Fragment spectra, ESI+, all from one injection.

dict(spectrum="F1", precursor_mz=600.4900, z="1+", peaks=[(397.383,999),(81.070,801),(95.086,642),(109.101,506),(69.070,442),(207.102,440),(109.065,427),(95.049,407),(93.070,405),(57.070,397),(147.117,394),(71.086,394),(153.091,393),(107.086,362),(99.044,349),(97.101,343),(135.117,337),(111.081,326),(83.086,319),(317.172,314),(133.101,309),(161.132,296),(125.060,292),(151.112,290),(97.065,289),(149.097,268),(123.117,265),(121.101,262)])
By mass alone: 109.101 C8H13+, 95.086 C7H11+, 81.070 C6H9+. Retention time: 6.3 min.

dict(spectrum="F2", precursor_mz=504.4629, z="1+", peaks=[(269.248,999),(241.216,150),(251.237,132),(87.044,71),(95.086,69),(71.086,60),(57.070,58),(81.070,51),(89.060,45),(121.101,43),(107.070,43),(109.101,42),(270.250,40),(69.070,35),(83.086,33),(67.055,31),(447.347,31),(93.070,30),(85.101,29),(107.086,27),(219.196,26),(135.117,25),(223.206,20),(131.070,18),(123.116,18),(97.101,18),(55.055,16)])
Ranked ion formulas (unconfirmed): C29H62NO5+ (93% of fragment height). The first would be C29H58O5 as [M+NH4]+. Assuming C29H62NO5+: assigned ions: 269.248 C17H33O2+, 251.237 C17H31O+, 241.216 C15H29O2+, 95.086 C7H11+, 87.044 C4H7O2+, 71.086 C5H11+. Retention time: 6.3 min.

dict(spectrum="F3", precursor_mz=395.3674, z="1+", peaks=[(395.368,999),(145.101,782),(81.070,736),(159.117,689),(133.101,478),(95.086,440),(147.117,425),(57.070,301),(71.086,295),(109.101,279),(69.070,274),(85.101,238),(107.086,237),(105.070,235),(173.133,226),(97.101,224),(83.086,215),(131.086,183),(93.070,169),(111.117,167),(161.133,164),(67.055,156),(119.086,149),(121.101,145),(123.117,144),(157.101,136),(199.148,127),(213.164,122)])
Main product ions: 145.101 C11H13+, 81.070 C6H9+. C29H47+; most likely C29H50O2 as [M+H-2H2O]+. No structure assigned. Class: Steroids and steroid derivatives. (p = 0.86). Retention time: 6.3 min.

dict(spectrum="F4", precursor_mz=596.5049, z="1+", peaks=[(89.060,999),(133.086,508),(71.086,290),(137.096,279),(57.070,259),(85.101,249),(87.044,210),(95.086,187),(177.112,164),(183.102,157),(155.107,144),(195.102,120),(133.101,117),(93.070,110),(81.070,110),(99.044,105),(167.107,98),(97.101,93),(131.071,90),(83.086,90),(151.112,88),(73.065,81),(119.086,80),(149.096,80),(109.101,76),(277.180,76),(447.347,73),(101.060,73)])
C32H70NO8+; most likely C32H66O8 as [M+NH4]+. No structure assigned. Class: Organooxygen compounds. This scan alone may not settle the call. (p = 0.81). Retention time: 6.2 min.
Candidates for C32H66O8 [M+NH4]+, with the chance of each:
  CCCCCCCCCCCCCCCCCCOCCOCCOCCOCCOCCOCCOCCO: 41%
  something else: 59%

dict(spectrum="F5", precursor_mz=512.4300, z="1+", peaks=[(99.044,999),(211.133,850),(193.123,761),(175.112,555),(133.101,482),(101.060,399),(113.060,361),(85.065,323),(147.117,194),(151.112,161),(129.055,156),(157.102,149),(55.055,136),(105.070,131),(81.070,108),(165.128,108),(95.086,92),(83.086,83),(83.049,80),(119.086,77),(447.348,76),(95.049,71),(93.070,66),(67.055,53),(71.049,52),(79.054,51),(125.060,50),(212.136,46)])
Fragment formulas: 211.133 C12H19O3+, 193.123 C12H17O2+, 175.112 C12H15O+, 99.044 C5H7O2+. C30H58NO5+; most likely C30H54O5 as [M+NH4]+. No structure assigned. (p = 0.78). Retention time: 6.2 min.

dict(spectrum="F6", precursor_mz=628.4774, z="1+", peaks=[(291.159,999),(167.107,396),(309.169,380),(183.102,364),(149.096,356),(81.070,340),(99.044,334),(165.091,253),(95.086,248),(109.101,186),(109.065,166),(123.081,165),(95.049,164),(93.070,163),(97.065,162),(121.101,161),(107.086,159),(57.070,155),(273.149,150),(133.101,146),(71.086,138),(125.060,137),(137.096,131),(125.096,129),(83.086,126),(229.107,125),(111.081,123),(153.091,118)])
Fragment formulas: 309.169 C17H25O5+, 291.159 C17H23O4+, 183.102 C10H15O3+, 167.107 C10H15O2+, 99.044 C5H7O2+, 81.070 C6H9+. Best ion formula, uncertain: C35H66NO8+. (p = 0.64). Retention time: 6.2 min.

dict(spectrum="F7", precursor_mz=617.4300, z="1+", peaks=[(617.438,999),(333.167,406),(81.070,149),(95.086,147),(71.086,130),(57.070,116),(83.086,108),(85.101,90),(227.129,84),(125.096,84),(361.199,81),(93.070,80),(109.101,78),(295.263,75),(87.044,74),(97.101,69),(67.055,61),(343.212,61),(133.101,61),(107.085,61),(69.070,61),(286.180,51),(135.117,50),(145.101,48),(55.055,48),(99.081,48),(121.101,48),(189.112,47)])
By mass alone: 95.086 C7H11+, 81.070 C6H9+, 71.086 C5H11+. Retention time: 6.3 min.

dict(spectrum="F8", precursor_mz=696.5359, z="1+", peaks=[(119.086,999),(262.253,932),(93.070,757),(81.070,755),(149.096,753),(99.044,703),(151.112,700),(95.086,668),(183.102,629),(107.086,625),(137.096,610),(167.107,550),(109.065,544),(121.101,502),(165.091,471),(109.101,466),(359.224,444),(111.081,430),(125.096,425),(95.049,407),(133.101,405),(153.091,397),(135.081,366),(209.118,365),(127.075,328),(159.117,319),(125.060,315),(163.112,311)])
Best ion formula, uncertain: C40H74NO8+. This scan alone may not settle the call. (p = 0.71). Retention time: 6.3 min.

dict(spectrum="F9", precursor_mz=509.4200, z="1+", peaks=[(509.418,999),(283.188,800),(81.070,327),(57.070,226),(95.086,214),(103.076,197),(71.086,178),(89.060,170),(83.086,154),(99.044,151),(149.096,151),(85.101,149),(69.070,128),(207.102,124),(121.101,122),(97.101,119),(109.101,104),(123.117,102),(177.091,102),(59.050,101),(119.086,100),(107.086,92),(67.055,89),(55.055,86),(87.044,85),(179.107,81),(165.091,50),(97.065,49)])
By mass alone: 95.086 C7H11+, 81.070 C6H9+, 57.070 C4H9+. Retention time: 6.3 min.

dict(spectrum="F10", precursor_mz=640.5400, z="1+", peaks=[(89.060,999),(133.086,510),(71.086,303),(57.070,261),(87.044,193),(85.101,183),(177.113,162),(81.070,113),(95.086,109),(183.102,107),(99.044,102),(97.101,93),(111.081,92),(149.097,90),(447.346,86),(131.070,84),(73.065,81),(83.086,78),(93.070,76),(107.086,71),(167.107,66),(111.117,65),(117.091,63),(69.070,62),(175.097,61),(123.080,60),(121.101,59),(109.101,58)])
Main product ions: 87.044 C4H7O2+, 71.086 C5H11+, 57.070 C4H9+. Tentatively CCCCCCCCCCCCCCCCCCOCCOCCOCCOCCOCCOCCOCCOCCO or a related isomer (C34H70O9, [M+NH4]+). Class: Organooxygen compounds. (p = 0.58). Retention time: 6.2 min.
Candidates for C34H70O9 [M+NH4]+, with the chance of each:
  CCCCCCCCCCCCCCCCCCOCCOCCOCCOCCOCCOCCOCCOCCO: 58%
  something else: 42%

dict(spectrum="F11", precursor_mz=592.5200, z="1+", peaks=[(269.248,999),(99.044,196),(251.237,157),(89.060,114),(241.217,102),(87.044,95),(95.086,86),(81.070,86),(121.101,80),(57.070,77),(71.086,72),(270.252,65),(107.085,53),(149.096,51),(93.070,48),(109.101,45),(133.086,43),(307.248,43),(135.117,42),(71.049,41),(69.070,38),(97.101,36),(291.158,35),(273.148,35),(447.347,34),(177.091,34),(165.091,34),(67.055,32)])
By mass alone: 95.086 C7H11+, 89.060 C4H9O2+, 87.044 C4H7O2+. Retention time: 6.3 min.

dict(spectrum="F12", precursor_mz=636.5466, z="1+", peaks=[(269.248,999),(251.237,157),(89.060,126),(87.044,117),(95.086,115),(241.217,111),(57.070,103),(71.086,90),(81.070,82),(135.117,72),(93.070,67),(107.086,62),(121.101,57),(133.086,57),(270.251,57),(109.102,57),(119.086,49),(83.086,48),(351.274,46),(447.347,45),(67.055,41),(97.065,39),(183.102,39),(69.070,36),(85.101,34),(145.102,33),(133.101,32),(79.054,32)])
By mass alone: 95.086 C7H11+, 89.060 C4H9O2+, 87.044 C4H7O2+. Retention time: 6.3 min.

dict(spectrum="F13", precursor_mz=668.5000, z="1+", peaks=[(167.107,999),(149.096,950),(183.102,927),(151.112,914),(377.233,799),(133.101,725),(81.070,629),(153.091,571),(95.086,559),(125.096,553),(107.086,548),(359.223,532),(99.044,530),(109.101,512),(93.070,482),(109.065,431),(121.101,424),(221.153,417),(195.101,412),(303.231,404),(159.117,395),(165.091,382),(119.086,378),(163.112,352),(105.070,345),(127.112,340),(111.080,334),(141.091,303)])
Ranked ion formulas (unconfirmed): C38H71NO6P+ (100% of fragment height). Assuming C38H71NO6P+: fragment formulas: 183.102 C10H15O3+, 167.107 C10H15O2+, 153.091 C9H13O2+, 151.112 C10H15O+, 95.086 C7H11+, 81.070 C6H9+. Retention time: 6.3 min.

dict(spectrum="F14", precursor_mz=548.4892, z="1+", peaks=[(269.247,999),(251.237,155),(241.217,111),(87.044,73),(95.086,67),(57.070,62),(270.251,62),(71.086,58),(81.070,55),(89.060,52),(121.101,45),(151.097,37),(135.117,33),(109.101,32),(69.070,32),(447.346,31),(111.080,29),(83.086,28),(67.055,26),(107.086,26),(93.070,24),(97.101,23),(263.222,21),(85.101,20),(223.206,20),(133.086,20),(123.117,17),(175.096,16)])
Ranked ion formulas (unconfirmed): C31H66NO6+ (92% of fragment height). By mass alone: 95.086 C7H11+, 87.044 C4H7O2+, 57.070 C4H9+. Retention time: 6.3 min.

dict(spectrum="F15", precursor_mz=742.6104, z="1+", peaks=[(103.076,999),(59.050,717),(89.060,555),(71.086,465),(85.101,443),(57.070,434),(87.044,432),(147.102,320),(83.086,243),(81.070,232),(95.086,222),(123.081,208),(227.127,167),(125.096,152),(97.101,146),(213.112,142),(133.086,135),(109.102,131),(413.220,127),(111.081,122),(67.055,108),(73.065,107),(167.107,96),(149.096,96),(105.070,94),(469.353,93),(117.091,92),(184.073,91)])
By mass alone: 89.060 C4H9O2+, 71.086 C5H11+, 59.050 C3H7O+. Commonly read as 89.060 (polyethylene glycol unit), though other structures fit. Retention time: 6.3 min.

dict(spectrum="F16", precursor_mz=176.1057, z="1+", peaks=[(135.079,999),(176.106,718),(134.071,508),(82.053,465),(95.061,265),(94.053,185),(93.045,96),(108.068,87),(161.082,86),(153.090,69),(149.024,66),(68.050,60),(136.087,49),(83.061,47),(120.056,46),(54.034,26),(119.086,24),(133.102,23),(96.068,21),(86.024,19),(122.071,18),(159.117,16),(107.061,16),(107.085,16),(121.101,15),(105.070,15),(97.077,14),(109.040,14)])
Best ion formula, uncertain: C11H14NO+. The call may need more than this one scan. Retention time: 6.2 min.

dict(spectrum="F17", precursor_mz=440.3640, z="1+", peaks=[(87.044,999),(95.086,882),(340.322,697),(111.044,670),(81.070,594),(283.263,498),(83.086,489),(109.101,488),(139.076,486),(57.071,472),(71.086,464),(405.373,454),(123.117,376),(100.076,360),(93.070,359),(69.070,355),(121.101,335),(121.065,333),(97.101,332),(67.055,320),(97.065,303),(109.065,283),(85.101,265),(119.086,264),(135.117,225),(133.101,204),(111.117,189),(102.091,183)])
By mass alone: 95.086 C7H11+, 87.044 C4H7O2+, 81.070 C6H9+. Retention time: 6.3 min.

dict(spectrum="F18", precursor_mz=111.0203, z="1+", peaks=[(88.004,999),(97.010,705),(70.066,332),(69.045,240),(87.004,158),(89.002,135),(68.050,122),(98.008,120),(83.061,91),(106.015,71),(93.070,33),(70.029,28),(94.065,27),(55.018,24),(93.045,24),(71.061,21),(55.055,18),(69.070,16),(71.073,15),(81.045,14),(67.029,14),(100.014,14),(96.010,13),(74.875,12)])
Not annotated. Retention time: 6.2 min.

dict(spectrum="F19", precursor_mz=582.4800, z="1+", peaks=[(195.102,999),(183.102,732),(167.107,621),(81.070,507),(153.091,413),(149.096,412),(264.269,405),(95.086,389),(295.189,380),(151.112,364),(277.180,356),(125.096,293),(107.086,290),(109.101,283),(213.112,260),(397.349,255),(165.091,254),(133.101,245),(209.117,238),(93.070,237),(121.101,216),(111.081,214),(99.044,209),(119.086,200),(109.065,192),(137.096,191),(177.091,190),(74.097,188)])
By mass alone: 151.112 C10H15O+, 95.086 C7H11+, 81.070 C6H9+. Retention time: 6.3 min.

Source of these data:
Species: Homo sapiens
Acquired on: Q Exactive
Preparation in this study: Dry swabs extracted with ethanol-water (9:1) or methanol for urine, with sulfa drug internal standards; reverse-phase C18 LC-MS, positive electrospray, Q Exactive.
Clinical group: healthy
Material: oral cavity
Method: C18 positive ESI, Q Exactive
Extract: ethanol-water (9:1)
Title: Amerindians UrbanizationGradient
MassIVE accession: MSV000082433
